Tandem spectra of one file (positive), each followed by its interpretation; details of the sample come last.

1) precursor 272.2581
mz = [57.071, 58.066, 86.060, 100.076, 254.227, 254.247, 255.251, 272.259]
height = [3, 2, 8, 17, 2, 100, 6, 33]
C16H34NO2+; most likely C16H33NO2 as [M+H]+. No structure assigned. RT = 162 s

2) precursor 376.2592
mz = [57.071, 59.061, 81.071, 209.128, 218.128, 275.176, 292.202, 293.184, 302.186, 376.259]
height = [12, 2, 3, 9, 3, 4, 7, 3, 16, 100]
[M+H]+ of C21H33N3O3, probably CC(C)(C)C(=O)Nc1cc(NC(=O)C(C)(C)C)cc(NC(=O)C(C)(C)C)c1. RT = 163 s.
Chance of each structure for C21H33N3O3 [M+H]+: CC(C)(C)C(=O)Nc1cc(NC(=O)C(C)(C)C)cc(NC(=O)C(C)(C)C)c1, p=72%; none of these, p=28%
Fragment ions: m/z 57.071 C4H9+ (*C(C)(C)C); m/z 59.061 C2H7N2+; m/z 81.071 C6H9+; m/z 209.128 C11H17N2O2+ (loss of C10H17NO); m/z 275.176 C16H23N2O2+ (*c1cc(NC(=O)C(C)(C)C)cc(NC(=O)C(C)(C)C)c1); m/z 292.202 C16H26N3O2+ (*Nc1cc(NC(=O)C(C)(C)C)cc(NC(=O)C(C)(C)C)c1); m/z 302.186 C17H24N3O2+ (loss of C4H10O); m/z 376.259 precursor

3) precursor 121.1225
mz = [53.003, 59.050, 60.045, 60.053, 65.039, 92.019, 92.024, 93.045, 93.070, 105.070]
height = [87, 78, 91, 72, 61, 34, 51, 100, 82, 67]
Unassigned. RT = 163 s

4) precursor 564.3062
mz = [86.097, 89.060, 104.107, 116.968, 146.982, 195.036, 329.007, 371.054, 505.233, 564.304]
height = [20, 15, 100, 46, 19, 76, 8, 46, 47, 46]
Probably LPC 20:5, C28H48NO7P, as [M+Na]+. RT = 163 s.
Fragment ions: m/z 86.097 C5H12N+; m/z 104.107 C5H14NO+; m/z 146.982 C2H5NaO4P+; m/z 505.233 C25H39NaO7P+ (loss of C3H9N); m/z 564.304 precursor

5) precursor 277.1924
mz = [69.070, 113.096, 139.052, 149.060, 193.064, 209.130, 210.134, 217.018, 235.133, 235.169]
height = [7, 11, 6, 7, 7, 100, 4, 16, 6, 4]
Precursor loses C5H8 to 209.130. Fragments with one fitting formula: 113.096 C7H13O+, 69.070 C5H9+. RT = 164 s

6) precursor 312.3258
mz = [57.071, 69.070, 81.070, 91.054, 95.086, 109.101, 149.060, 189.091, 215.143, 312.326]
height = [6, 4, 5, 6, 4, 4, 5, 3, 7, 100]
Best ion formula, uncertain: C20H42NO+. This spectrum alone may not be enough to confirm it. RT = 164 s

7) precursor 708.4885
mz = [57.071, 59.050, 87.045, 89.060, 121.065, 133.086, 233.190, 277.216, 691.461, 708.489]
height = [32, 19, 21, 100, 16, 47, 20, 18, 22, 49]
[M+NH4]+ of C36H66O12; best candidate, uncertain: Octoxynol-11, CC(C)(C)CC(C)(C)c1ccc(OCCOCCOCCOCCOCCOCCOCCOCCOCCOCCOCCO)cc1. Likely class: Benzene and substituted derivatives. RT = 165 s.
Chance of each structure for C36H66O12 [M+NH4]+: Octoxynol-11, CC(C)(C)CC(C)(C)c1ccc(OCCOCCOCCOCCOCCOCCOCCOCCOCCOCCOCCO)cc1, p=63%; CCCCCCCCc1ccc(OCCOCCOCCOCCOCCOCCOCCOCCOCCOCCOCCO)cc1, p=3%; none of these, p=34%
Fragment ions: m/z 57.071 C4H9+; m/z 59.050 C3H7O+; m/z 87.045 C4H7O2+; m/z 89.060 C4H9O2+; m/z 121.065 C8H9O+; m/z 133.086 C6H13O3+; m/z 708.489 precursor

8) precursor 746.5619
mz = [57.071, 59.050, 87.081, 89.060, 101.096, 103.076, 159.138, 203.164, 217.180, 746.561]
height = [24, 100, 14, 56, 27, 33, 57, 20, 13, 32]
C37H80NO13+; most likely C37H76O13 as [M+NH4]+. No structure assigned. RT = 165 s.
Fragment ions: m/z 57.071 C4H9+; m/z 59.050 C3H7O+; m/z 87.081 C5H11O+; m/z 89.060 C4H9O2+; m/z 101.096 C6H13O+; m/z 103.076 C5H11O2+; m/z 159.138 C9H19O2+; m/z 203.164 C11H23O3+; m/z 217.180 C12H25O3+; m/z 746.561 precursor

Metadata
Organism: Homo sapiens
MS platform: Q-Exactive MS
Study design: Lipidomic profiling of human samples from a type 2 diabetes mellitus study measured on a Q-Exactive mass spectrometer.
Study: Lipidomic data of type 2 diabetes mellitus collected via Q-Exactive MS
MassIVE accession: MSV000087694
